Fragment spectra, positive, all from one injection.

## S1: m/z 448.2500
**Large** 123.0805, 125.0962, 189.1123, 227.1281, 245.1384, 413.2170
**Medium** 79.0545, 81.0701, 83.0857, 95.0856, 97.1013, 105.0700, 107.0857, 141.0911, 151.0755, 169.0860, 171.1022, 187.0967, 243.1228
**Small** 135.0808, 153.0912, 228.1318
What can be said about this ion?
Small ions: 171.1022 C9H15O3+, 107.0857 C8H11+, 105.0700 C8H9+, 97.1013 C7H13+, 95.0856 C7H11+, 83.0857 C6H11+, 81.0701 C6H9+, 79.0545 C6H7+. RT 3.7 min.

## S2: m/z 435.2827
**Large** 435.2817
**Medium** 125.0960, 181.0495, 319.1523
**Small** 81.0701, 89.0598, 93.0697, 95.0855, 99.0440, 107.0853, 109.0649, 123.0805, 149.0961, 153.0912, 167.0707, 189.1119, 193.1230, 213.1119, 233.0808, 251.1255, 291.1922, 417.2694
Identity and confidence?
Small ions: 107.0853 C8H11+, 95.0855 C7H11+, 93.0697 C7H9+, 89.0598 C4H9O2+, 81.0701 C6H9+. Commonly read as 89.0598 (polyethylene glycol unit), though other structures fit. Formula candidates: C24H39N2O5+, score 0.25. RT 3.7 min.

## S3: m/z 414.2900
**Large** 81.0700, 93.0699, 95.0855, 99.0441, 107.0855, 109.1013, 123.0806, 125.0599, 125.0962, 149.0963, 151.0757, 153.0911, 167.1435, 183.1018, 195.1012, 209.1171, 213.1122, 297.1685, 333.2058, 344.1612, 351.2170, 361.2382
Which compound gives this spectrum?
Small ions: 109.1013 C8H13+, 107.0855 C8H11+, 95.0855 C7H11+, 93.0699 C7H9+, 81.0700 C6H9+. RT 3.7 min.

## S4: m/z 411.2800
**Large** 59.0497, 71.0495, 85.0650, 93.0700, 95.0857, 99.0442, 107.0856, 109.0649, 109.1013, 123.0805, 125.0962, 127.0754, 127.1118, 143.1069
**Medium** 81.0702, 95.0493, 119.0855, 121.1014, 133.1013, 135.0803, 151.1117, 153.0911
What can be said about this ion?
Small ions: 133.1013 C10H13+, 119.0855 C9H11+, 109.1013 C8H13+, 107.0856 C8H11+, 95.0857 C7H11+, 93.0700 C7H9+, 81.0702 C6H9+, 71.0495 C4H7O+, 59.0497 C3H7O+. RT 3.6 min.

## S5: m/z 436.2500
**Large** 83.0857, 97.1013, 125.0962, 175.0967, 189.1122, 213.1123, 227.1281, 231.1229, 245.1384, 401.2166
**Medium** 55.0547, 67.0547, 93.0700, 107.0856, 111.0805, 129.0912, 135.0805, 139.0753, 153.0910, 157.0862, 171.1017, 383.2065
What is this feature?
Small ions: 107.0856 C8H11+, 97.1013 C7H13+, 93.0700 C7H9+, 83.0857 C6H11+, 67.0547 C5H7+, 55.0547 C4H7+. RT 3.7 min.

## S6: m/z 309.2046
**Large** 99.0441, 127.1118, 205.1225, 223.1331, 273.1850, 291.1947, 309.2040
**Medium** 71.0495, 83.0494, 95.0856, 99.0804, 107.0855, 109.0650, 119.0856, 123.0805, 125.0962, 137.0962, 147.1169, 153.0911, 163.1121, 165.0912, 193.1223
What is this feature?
Losses from the precursor: H2O to 291.1947, 2 H2O to 273.1850. Formula candidates: C18H29O4+, score 0.88. Under C18H29O4+: peaks explained: 291.1947 C18H27O3+, 273.1850 C18H25O2+, 223.1331 C13H19O3+, 205.1225 C13H17O2+, 193.1223 C12H17O2+, 165.0912 C10H13O2+, 163.1121 C11H15O+, 153.0911 C9H13O2+, 147.1169 C11H15+, 137.0962 C9H13O+, 127.1118 C8H15O+, 123.0805 C8H11O+, 119.0856 C9H11+, 109.0650 C7H9O+, 107.0855 C8H11+, 99.0804 C6H11O+, 99.0441 C5H7O2+, 95.0856 C7H11+, 83.0494 C5H7O+, 71.0495 C4H7O+. RT 3.7 min.

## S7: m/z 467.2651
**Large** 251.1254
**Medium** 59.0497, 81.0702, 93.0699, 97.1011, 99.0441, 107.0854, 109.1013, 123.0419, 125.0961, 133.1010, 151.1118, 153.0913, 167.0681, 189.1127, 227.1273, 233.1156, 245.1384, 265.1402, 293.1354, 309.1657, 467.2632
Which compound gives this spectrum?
Small ions: 133.1010 C10H13+, 109.1013 C8H13+, 107.0854 C8H11+, 97.1011 C7H13+, 93.0699 C7H9+, 81.0702 C6H9+, 59.0497 C3H7O+. Formula candidates: C26H35N4O4+, score 0.22. RT 3.6 min.

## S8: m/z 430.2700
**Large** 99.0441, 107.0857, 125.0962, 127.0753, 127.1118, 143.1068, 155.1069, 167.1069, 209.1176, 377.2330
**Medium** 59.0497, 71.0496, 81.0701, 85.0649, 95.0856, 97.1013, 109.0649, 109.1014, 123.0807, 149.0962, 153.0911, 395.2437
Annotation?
Tentative composition C24H36N3O4+. This scan alone may not settle the call. Confidence 0.76. RT 3.7 min.
Peak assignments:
  59.0497 C3H7O+
  71.0496 C4H7O+
  81.0701 C6H9+
  85.0649 C5H9O+
  95.0856 C7H11+
  97.1013 C7H13+
  99.0441 C5H7O2+
  107.0857 C8H11+
  109.0649 C7H9O+
  109.1014 C8H13+
  123.0807 C8H11O+
  127.0753 C7H11O2+
  127.1118 C8H15O+
  143.1068 C8H15O2+
  149.0962 C10H13O+
  153.0911 C9H13O2+
  155.1069 C9H15O2+
  167.1069 C10H15O2+
  209.1176 C12H17O3+
  377.2330 C20H31N3O4+•

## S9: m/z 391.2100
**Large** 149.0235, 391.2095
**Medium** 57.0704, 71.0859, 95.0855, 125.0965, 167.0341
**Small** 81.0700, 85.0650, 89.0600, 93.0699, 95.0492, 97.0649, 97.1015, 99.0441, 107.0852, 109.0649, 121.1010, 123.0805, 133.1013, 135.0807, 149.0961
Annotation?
Tentative composition C20H32NaO6+. Confidence 0.67. RT 3.7 min.
Peak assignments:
  57.0704 C4H9+
  71.0859 C5H11+
  81.0700 C6H9+
  95.0855 C7H11+
  99.0441 C5H7O2+
  109.0649 C7H9O+
  123.0805 C8H11O+
  149.0235 C8H5O3+
  149.0961 C10H13O+
  167.0341 C8H7O4+
  391.2095 precursor

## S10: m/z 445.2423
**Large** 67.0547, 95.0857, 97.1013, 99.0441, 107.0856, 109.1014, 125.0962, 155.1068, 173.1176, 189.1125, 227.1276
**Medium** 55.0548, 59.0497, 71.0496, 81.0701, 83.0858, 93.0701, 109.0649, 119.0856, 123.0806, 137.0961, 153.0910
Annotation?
Tentative composition C22H37O9+. Confidence 0.81. RT 3.7 min.
Peak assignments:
  55.0548 C4H7+
  59.0497 C3H7O+
  67.0547 C5H7+
  71.0496 C4H7O+
  81.0701 C6H9+
  83.0858 C6H11+
  93.0701 C7H9+
  95.0857 C7H11+
  97.1013 C7H13+
  99.0441 C5H7O2+
  107.0856 C8H11+
  109.0649 C7H9O+
  109.1014 C8H13+
  119.0856 C9H11+
  123.0806 C8H11O+
  137.0961 C9H13O+
  153.0910 C9H13O2+
  155.1068 C9H15O2+
  173.1176 C9H17O3+
  189.1125 C9H17O4+
  227.1276 C12H19O4+

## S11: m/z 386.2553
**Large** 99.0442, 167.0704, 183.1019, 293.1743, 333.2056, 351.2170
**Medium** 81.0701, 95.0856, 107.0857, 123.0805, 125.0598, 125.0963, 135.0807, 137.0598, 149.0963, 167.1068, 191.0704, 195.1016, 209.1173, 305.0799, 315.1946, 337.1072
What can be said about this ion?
Ion C20H36NO6+, likely [M+NH4]+ of C20H32O6; structure open. This scan alone may not settle the call. Confidence 0.86. RT 3.6 min.
Peak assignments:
  81.0701 C6H9+
  95.0856 C7H11+
  99.0442 C5H7O2+
  107.0857 C8H11+
  123.0805 C8H11O+
  125.0598 C7H9O2+
  135.0807 C9H11O+
  137.0598 C8H9O2+
  149.0963 C10H13O+
  167.0704 C9H11O3+
  167.1068 C10H15O2+
  183.1019 C10H15O3+
  191.0704 C11H11O3+
  195.1016 C11H15O3+
  209.1173 C12H17O3+
  293.1743 C17H25O4+
  315.1946 C20H27O3+
  333.2056 C20H29O4+
  351.2170 C20H31O5+

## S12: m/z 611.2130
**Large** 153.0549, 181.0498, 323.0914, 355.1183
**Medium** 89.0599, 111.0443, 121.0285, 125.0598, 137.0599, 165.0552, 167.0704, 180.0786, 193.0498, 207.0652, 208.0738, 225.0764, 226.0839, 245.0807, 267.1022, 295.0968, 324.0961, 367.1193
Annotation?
Ion C32H35O12+, likely [M+H]+ of C32H34O12; structure open. Confidence 0.83. RT 3.7 min.
Possible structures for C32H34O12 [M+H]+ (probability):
  COc1cc(C(=O)C(CO)Oc2c(OC)cc(C3Oc4c(OC)cc(C=CC=O)cc4C3CO)cc2OC)cc(OC)c1O (in silico), p=0.12
  something else, p=0.88
Peak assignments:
  89.0599 C4H9O2+
  111.0443 C6H7O2+
  121.0285 C7H5O2+
  125.0598 C7H9O2+
  137.0599 C8H9O2+
  153.0549 C8H9O3+
  165.0552 C9H9O3+
  167.0704 C9H11O3+
  181.0498 C9H9O4+
  193.0498 C10H9O4+
  207.0652 C11H11O4+
  208.0738 C11H12O4+•
  225.0764 C11H13O5+
  245.0807 C14H13O4+
  267.1022 C17H15O3+
  295.0968 C18H15O4+
  323.0914 C19H15O5+
  355.1183 C20H19O6+
  367.1193 C21H19O6+

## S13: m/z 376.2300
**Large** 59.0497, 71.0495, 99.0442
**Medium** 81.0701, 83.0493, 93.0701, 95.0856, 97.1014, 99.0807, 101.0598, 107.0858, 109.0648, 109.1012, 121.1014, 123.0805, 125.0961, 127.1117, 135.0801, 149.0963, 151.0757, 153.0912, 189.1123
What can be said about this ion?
Formula candidates: C16H35NNaO7+, score 0.75; C22H34NO2S+, score 0.17. If right, neutral C16H35NO7, [M+Na]+. Under C16H35NNaO7+: fragment formulas: 189.1123 C9H17O4+, 153.0912 C9H13O2+, 151.0757 C9H11O2+, 149.0963 C10H13O+, 135.0801 C9H11O+, 127.1117 C8H15O+, 123.0805 C8H11O+, 109.1012 C8H13+, 109.0648 C7H9O+, 107.0858 C8H11+, 101.0598 C5H9O2+, 99.0807 C6H11O+, 99.0442 C5H7O2+, 97.1014 C7H13+, 95.0856 C7H11+, 93.0701 C7H9+, 83.0493 C5H7O+, 81.0701 C6H9+, 71.0495 C4H7O+, 59.0497 C3H7O+. RT 3.7 min.

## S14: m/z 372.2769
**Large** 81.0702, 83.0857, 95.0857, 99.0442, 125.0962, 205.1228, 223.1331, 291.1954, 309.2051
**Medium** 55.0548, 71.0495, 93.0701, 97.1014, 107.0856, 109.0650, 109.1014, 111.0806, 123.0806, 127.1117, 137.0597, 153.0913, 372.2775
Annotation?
Tentative composition C20H38NO5+. This scan alone may not settle the call. Confidence 0.66. RT 3.6 min.
Peak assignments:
  55.0548 C4H7+
  71.0495 C4H7O+
  81.0702 C6H9+
  83.0857 C6H11+
  93.0701 C7H9+
  95.0857 C7H11+
  97.1014 C7H13+
  99.0442 C5H7O2+
  107.0856 C8H11+
  109.0650 C7H9O+
  109.1014 C8H13+
  111.0806 C7H11O+
  123.0806 C8H11O+
  127.1117 C8H15O+
  137.0597 C8H9O2+
  153.0913 C9H13O2+
  291.1954 C18H27O3+
  309.2051 C18H29O4+
  372.2775 precursor

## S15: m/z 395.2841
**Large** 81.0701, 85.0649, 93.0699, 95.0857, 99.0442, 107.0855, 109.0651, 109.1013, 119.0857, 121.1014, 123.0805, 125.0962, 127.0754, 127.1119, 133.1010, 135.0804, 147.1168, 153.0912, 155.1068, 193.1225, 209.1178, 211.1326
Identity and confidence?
Small ions: 147.1168 C11H15+, 133.1010 C10H13+, 119.0857 C9H11+, 109.1013 C8H13+, 107.0855 C8H11+, 95.0857 C7H11+, 93.0699 C7H9+, 81.0701 C6H9+. RT 3.6 min.

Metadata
Organism: Homo sapiens
Acquired on: Q Exactive
Study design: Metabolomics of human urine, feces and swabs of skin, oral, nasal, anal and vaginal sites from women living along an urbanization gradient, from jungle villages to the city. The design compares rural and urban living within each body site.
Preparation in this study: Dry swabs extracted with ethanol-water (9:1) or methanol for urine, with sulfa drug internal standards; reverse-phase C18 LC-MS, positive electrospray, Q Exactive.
Method: C18 positive ESI, Q Exactive
Extract: ethanol-water (9:1)
Material: oral cavity
Clinical group: healthy
Title: Amerindians UrbanizationGradient
Tags: feces, urine, skin, urban
MassIVE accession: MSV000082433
